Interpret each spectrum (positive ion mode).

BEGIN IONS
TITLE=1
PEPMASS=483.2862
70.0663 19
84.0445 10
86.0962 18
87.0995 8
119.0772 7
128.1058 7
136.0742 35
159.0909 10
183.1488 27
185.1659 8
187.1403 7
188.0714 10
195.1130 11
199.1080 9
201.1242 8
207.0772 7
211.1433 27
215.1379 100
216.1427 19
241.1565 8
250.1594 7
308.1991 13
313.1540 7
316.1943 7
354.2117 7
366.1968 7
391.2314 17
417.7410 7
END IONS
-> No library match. No formula scored well. Small ions: 86.0962 C5H12N+, 84.0445 C4H6NO+. Often a marker: 86.0962 (leucine or isoleucine immonium); isomers are possible. Elutes at 181 s.

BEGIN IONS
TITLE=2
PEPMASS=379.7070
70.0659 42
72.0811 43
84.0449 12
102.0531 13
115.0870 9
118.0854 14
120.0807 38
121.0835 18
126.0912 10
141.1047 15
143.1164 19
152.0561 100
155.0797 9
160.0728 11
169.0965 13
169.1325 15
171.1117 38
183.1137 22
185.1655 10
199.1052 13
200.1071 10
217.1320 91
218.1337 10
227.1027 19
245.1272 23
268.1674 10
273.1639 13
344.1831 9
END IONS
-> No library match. No formula scored well. Small ions: 120.0807 C8H10N+, 118.0854 C5H12NO2+, 115.0870 C5H11N2O+, 84.0449 C4H6NO+, 72.0811 C4H10N+, 70.0659 C4H8N+. Often a marker: 120.0807 (phenylalanine immonium), 70.0659 (proline immonium); isomers are possible. Elutes at 189 s.

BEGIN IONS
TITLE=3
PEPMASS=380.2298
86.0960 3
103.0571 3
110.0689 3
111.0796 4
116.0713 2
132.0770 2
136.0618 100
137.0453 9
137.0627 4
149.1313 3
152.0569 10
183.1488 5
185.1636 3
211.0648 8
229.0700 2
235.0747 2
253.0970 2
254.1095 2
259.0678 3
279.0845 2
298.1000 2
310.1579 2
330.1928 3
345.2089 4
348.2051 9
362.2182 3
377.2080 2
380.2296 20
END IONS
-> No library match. Candidate ion formulas, none certain: C23H30N3O2+ 0.20. Elutes at 209 s.

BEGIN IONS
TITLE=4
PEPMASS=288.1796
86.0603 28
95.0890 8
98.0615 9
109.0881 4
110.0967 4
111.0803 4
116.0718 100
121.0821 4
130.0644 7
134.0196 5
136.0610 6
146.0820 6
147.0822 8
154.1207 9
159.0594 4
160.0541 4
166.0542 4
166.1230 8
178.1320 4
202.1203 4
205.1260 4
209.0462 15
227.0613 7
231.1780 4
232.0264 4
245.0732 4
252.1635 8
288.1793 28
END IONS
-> Ion formula C14H26NO5+; adduct and structure open. A better scan would help confirm this. Elutes at 205 s.

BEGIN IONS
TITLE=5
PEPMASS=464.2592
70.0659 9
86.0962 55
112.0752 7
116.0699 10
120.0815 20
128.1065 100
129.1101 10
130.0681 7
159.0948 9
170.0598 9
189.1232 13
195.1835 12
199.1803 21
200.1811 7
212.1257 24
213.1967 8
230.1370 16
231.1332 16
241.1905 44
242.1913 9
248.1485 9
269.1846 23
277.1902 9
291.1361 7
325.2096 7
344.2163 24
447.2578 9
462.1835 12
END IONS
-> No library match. No formula scored well. Small ions: 120.0815 C8H10N+, 116.0699 C5H10NO2+, 86.0962 C5H12N+, 70.0659 C4H8N+. Often a marker: 120.0815 (phenylalanine immonium), 86.0962 (leucine or isoleucine immonium); isomers are possible. Elutes at 183 s.

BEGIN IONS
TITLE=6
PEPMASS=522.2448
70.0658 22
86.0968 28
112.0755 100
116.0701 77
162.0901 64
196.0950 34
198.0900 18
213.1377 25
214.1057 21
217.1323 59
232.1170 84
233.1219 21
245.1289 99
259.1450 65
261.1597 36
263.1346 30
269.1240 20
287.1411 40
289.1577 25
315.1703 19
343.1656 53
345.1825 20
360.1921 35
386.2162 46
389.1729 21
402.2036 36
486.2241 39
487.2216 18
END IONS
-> Ion C25H36N3O9+, likely [M+H]+ of C25H35N3O9; structure open. A better scan would help confirm this. (p = 0.79). Elutes at 195 s.
Annotated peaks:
- 486.2241 C25H32N3O7+ loss of 2 H2O
- 402.2036 C21H28N3O5+
- 386.2162 C19H32NO7+
- 360.1921 C19H26N3O4+
- 315.1703 C18H23N2O3+
- 287.1411 C21H19O+
- 261.1597 C15H21N2O2+
- 245.1289 C14H17N2O2+
- 232.1170 C10H18NO5+
- 217.1323 C13H17N2O+
- 214.1057 C10H16NO4+
- 213.1377 C14H17N2+
- 198.0900 C13H12NO+
- 196.0950 C10H14NO3+
- 162.0901 C10H12NO+
- 116.0701 C5H10NO2+
- 112.0755 C6H10NO+
- 86.0968 C5H12N+
- 70.0658 C4H8N+
Ranked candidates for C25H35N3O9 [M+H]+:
- O=C(CN1CCCC1C(=O)NC(Cc1ccccc1)C(=O)N1CCCC1C(=O)O)C(O)C(O)C(O)CO (in silico) 0.12
- other 0.88

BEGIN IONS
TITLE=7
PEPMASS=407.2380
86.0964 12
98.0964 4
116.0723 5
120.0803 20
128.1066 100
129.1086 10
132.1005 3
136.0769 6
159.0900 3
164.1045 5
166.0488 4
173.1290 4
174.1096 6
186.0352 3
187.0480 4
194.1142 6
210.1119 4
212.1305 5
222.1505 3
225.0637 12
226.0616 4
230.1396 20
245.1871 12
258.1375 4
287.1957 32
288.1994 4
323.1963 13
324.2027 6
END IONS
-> Ion C18H35N2O8+, likely [M+H]+ of C18H34N2O8; structure open. A better scan would help confirm this. (p = 0.79). Elutes at 190 s.
Annotated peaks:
- 323.1963 C17H27N2O4+ loss of CH8O4
- 287.1957 C14H27N2O4+
- 245.1871 C17H25O+
- 166.0488 C8H8NO3+
- 128.1066 C7H14NO+
- 120.0803 C8H10N+
- 86.0964 C5H12N+

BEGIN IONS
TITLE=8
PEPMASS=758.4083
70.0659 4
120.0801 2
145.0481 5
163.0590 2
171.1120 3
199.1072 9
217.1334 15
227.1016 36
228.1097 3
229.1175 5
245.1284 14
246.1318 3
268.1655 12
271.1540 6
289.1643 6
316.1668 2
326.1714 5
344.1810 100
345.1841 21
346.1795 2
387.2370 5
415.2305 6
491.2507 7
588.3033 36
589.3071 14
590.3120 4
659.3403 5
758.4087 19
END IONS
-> Ion C37H56N7O10+, likely [M+H]+ of C37H55N7O10; structure open. (p = 0.87). Elutes at 191 s.
Annotated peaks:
- 758.4087 precursor
- 659.3403 C32H47N6O9+ loss of C5H9NO
- 268.1655 C13H22N3O3+
- 245.1284 C14H17N2O2+
- 217.1334 C13H17N2O+
- 199.1072 C9H15N2O3+
- 145.0481 C6H9O4+
Ranked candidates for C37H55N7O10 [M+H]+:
- CC(NC(=O)C(N)C(C)C)C(=O)N1CCCC1C(=O)NC(Cc1ccccc1)C(=O)N1CCCC1C(=O)NC(CCC(=O)O)C(=O)NC(C(=O)O)C(C)C (in silico) 0.22
- other 0.78

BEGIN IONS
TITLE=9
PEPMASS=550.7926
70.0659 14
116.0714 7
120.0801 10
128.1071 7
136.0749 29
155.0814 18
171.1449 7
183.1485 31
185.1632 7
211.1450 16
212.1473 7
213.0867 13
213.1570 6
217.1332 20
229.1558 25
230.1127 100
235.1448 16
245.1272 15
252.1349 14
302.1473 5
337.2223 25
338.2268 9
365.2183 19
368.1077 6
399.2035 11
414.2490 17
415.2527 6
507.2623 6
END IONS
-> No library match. No formula scored well. Small ions: 128.1071 C7H14NO+, 120.0801 C8H10N+, 116.0714 C5H10NO2+, 70.0659 C4H8N+. Elutes at 207 s.

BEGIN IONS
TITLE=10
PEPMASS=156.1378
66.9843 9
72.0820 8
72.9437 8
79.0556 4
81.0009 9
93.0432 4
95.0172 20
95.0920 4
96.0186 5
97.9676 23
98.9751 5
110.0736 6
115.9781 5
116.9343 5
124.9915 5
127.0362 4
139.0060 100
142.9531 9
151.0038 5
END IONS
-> Ion formula probably C9H18NO+. Much of the strong signal is not assigned to this ion. Elutes at 203 s.

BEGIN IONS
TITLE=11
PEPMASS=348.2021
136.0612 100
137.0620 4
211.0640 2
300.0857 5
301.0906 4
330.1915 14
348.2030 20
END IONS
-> Ion C17H26N5O3+, likely [M+H]+ of C17H25N5O3; structure open. Class: Imidazopyrimidines. (p = 0.80). Elutes at 208 s.
Annotated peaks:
- 348.2030 precursor
- 330.1915 C17H24N5O2+ loss of H2O
- 136.0612 C5H6N5+

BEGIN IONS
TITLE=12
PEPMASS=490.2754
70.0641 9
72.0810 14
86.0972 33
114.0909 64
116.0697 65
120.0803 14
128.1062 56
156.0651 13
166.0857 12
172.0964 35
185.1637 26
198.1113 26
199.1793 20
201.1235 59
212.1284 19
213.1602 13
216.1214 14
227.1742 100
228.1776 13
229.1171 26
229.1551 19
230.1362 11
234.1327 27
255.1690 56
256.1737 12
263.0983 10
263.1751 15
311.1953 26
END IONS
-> Ion C22H40N3O9+, likely [M+H]+ of C22H39N3O9; structure open. A better scan would help confirm this. (p = 0.87). Elutes at 189 s.
Annotated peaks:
- 311.1953 C16H27N2O4+
- 263.1751 C15H23N2O2+
- 255.1690 C13H23N2O3+
- 234.1327 C10H20NO5+
- 230.1362 C11H20NO4+
- 229.1551 C11H21N2O3+
- 229.1171 C10H17N2O4+
- 227.1742 C12H23N2O2+
- 216.1214 C10H18NO4+
- 213.1602 C11H21N2O2+
- 212.1284 C11H18NO3+
- 201.1235 C9H17N2O3+
- 199.1793 C11H23N2O+
- 198.1113 C10H16NO3+
- 185.1637 C10H21N2O+
- 172.0964 C8H14NO3+
- 166.0857 C9H12NO2+
- 156.0651 C7H10NO3+
- 128.1062 C7H14NO+
- 120.0803 C8H10N+
- 116.0697 C5H10NO2+
- 114.0909 C6H12NO+
- 86.0972 C5H12N+
- 72.0810 C4H10N+
- 70.0641 C4H8N+

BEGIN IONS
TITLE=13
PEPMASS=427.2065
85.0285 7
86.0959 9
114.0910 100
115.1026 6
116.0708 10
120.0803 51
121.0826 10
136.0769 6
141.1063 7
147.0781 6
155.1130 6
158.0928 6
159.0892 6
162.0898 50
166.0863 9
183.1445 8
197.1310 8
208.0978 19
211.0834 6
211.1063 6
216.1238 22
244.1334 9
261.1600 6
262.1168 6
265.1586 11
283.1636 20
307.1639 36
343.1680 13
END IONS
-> Ion C20H31N2O8+, likely [M+H]+ of C20H30N2O8; structure open. A better scan would help confirm this. (p = 0.89). Elutes at 183 s.
Annotated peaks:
- 307.1639 C16H23N2O4+
- 283.1636 C14H23N2O4+
- 265.1586 C19H21O+
- 261.1600 C15H21N2O2+
- 244.1334 C15H18NO2+
- 216.1238 C10H18NO4+
- 211.1063 C10H15N2O3+
- 197.1310 C15H17+
- 166.0863 C9H12NO2+
- 162.0898 C10H12NO+
- 120.0803 C8H10N+
- 116.0708 C5H10NO2+
- 114.0910 C6H12NO+
- 86.0959 C5H12N+
- 85.0285 C4H5O2+

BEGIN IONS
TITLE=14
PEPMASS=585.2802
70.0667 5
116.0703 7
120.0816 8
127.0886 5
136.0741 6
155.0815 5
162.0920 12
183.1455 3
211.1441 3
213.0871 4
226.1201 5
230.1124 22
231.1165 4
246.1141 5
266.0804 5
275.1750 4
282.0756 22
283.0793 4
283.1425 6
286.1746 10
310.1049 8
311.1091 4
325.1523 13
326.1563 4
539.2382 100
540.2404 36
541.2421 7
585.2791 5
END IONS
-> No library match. No formula scored well. Losses from the precursor: C2H6O to 539.2382. Small ions: 116.0703 C5H10NO2+. Elutes at 188 s.

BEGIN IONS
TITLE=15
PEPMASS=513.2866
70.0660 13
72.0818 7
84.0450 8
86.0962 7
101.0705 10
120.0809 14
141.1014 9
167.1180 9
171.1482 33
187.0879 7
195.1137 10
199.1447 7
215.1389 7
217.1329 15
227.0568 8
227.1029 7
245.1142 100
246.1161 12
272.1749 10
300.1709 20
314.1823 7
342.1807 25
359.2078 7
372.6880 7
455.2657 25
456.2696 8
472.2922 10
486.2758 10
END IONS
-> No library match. No formula scored well. Small ions: 167.1180 C9H15N2O+, 120.0809 C8H10N+, 101.0705 C4H9N2O+, 86.0962 C5H12N+, 84.0450 C4H6NO+, 70.0660 C4H8N+. Elutes at 204 s.

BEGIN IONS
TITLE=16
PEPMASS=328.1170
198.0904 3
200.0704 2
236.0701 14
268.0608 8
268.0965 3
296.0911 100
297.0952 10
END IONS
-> Ion formula probably C18H18NO5+. A better scan would help confirm this. (p = 0.75). Elutes at 178 s.
Annotated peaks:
- 296.0911 C17H14NO4+ loss of CH4O
- 268.0608 C15H10NO4+ loss of C3H8O
- 236.0701 C15H10NO2+ loss of C3H8O3

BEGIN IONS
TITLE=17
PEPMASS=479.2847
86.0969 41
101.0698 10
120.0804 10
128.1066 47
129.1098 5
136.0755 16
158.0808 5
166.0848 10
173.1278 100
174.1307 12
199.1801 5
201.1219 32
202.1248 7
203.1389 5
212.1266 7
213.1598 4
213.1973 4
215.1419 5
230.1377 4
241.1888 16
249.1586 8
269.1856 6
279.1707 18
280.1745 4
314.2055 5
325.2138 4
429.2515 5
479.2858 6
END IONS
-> Ion C24H39N4O6+, likely [M+H]+ of C24H38N4O6; structure open. (p = 0.79). Elutes at 182 s.
Annotated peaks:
- 479.2858 precursor
- 314.2055 C15H28N3O4+
- 279.1707 C15H23N2O3+
- 269.1856 C14H25N2O3+
- 249.1586 C14H21N2O2+
- 241.1888 C13H25N2O2+
- 230.1377 C11H20NO4+
- 215.1419 C15H19O+
- 212.1266 C11H18NO3+
- 203.1389 C9H19N2O3+
- 201.1219 C9H17N2O3+
- 199.1801 C11H23N2O+
- 173.1278 C8H17N2O2+
- 166.0848 C9H12NO2+
- 158.0808 C7H12NO3+
- 136.0755 C8H10NO+
- 128.1066 C7H14NO+
- 120.0804 C8H10N+
- 101.0698 C4H9N2O+
- 86.0969 C5H12N+

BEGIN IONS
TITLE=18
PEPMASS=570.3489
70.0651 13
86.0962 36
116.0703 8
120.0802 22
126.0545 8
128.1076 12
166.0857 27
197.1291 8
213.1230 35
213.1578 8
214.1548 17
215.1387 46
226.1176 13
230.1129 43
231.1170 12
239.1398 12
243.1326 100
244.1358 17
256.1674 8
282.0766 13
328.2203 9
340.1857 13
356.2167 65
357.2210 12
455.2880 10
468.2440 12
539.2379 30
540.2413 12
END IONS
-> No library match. Candidate ion formulas, none certain: C28H54NNaO7P+ 0.12. Small ions: 128.1076 C7H14NO+, 120.0802 C8H10N+, 116.0703 C5H10NO2+, 86.0962 C5H12N+, 70.0651 C4H8N+. Often a marker: 120.0802 (phenylalanine immonium), 86.0962 (leucine or isoleucine immonium); isomers are possible. Elutes at 183 s.

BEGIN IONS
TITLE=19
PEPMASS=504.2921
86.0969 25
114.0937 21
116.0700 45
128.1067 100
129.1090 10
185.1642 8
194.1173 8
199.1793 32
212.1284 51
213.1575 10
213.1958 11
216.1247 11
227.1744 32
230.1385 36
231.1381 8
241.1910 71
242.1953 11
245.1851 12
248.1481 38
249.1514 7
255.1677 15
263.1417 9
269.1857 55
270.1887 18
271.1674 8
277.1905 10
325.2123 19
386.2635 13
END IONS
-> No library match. No formula scored well. Small ions: 116.0700 C5H10NO2+, 86.0969 C5H12N+. Often a marker: 86.0969 (leucine or isoleucine immonium); isomers are possible. Elutes at 209 s.

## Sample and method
Source: Pseudomonas aeruginosa
MS platform: impact
Time: 72 h
Setting: static 24-well plate, 37 C
Porcine gastric mucin % w/v: 0.5
Medium: Soothill artificial sputum medium
Strain: PAO1
Project: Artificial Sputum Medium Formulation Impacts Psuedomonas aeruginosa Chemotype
